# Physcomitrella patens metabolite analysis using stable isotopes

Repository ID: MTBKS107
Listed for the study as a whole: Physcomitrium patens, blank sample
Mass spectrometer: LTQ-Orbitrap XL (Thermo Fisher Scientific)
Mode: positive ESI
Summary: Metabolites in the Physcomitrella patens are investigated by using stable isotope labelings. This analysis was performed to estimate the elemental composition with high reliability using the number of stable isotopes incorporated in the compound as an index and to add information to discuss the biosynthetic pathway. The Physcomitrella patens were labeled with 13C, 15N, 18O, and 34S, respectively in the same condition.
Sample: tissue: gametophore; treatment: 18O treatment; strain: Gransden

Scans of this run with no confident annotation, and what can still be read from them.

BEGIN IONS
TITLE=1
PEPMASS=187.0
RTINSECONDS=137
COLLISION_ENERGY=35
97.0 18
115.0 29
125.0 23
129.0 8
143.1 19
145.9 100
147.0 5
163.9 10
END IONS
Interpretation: Likely inorganic or metal-containing ion. This scan alone may not settle the call.

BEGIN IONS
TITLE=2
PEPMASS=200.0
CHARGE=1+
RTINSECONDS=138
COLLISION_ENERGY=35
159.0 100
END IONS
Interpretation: Likely inorganic or metal-containing ion. This scan alone may not settle the call.

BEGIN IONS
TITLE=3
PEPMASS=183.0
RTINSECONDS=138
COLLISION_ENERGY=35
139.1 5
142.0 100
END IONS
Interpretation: Likely inorganic or metal-containing ion. This scan alone may not settle the call.

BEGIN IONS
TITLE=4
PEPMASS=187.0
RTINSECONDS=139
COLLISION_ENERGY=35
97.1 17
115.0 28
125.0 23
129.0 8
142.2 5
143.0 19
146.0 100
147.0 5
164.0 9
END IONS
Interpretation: Likely inorganic or metal-containing ion. This scan alone may not settle the call.

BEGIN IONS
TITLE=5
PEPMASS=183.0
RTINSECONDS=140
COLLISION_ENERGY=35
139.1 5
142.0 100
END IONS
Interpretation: Likely inorganic or metal-containing ion.

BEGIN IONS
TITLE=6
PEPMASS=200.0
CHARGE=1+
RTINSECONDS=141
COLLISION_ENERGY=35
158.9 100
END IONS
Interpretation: Likely inorganic or metal-containing ion. This scan alone may not settle the call.

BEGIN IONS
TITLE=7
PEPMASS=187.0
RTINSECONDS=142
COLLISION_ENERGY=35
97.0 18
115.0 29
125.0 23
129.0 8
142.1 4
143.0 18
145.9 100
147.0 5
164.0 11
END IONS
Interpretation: Likely inorganic or metal-containing ion. This scan alone may not settle the call.

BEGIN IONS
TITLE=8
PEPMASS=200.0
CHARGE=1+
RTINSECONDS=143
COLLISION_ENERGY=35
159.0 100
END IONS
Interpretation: Likely inorganic or metal-containing ion. This scan alone may not settle the call.

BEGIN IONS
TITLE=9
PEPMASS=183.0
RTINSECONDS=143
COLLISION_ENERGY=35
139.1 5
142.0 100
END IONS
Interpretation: Likely inorganic or metal-containing ion. This scan alone may not settle the call.

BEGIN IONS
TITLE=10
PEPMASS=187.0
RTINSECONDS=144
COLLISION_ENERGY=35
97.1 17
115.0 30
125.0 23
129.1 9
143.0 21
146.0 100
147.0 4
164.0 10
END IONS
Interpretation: Likely inorganic or metal-containing ion. This scan alone may not settle the call.

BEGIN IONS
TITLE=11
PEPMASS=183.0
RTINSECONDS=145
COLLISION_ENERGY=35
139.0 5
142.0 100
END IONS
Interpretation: Likely inorganic or metal-containing ion. This scan alone may not settle the call.

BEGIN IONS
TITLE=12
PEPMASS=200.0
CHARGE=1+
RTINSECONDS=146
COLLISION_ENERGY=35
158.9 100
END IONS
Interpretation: Likely inorganic or metal-containing ion. This scan alone may not settle the call.

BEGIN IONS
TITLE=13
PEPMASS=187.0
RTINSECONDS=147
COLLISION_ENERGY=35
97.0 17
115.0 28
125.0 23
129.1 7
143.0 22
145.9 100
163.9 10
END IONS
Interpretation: Likely inorganic or metal-containing ion. This scan alone may not settle the call.

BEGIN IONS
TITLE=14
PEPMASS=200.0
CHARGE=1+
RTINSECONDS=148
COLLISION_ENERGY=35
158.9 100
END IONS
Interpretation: Likely inorganic or metal-containing ion.

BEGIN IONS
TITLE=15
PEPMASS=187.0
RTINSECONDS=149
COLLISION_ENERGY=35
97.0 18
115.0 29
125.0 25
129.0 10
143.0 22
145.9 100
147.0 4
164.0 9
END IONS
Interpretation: Likely inorganic or metal-containing ion. This scan alone may not settle the call.

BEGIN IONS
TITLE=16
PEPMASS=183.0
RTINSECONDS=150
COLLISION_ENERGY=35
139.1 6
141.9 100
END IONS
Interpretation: Likely inorganic or metal-containing ion. This scan alone may not settle the call.

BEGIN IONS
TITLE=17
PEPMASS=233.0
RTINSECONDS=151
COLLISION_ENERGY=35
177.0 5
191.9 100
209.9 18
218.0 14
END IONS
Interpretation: Likely inorganic or metal-containing ion. This scan alone may not settle the call.

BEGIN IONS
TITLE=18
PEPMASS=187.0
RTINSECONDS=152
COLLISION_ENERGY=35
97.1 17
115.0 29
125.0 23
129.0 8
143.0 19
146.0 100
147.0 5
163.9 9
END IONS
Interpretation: Likely inorganic or metal-containing ion. This scan alone may not settle the call.

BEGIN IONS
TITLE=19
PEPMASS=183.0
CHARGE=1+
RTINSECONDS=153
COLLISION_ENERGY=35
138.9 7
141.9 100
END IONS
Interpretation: Likely inorganic or metal-containing ion.

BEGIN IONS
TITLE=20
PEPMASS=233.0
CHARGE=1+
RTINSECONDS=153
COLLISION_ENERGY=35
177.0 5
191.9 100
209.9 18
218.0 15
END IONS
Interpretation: Likely inorganic or metal-containing ion.

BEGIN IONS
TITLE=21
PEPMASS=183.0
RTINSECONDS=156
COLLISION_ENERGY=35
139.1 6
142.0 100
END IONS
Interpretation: Likely inorganic or metal-containing ion.

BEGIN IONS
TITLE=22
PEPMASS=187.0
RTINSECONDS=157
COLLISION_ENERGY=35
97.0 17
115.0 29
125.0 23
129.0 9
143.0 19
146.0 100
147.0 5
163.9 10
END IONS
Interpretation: Likely inorganic or metal-containing ion. This scan alone may not settle the call.

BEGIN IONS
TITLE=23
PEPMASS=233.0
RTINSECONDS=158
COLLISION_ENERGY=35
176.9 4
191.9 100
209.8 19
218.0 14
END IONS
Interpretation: Likely inorganic or metal-containing ion.

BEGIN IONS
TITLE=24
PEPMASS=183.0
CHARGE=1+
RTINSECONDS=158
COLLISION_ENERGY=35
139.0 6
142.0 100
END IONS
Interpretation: Likely inorganic or metal-containing ion. This scan alone may not settle the call.

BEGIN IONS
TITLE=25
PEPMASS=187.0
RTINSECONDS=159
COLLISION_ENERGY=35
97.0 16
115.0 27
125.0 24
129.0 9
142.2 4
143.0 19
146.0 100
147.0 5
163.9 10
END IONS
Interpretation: Likely inorganic or metal-containing ion. This scan alone may not settle the call.
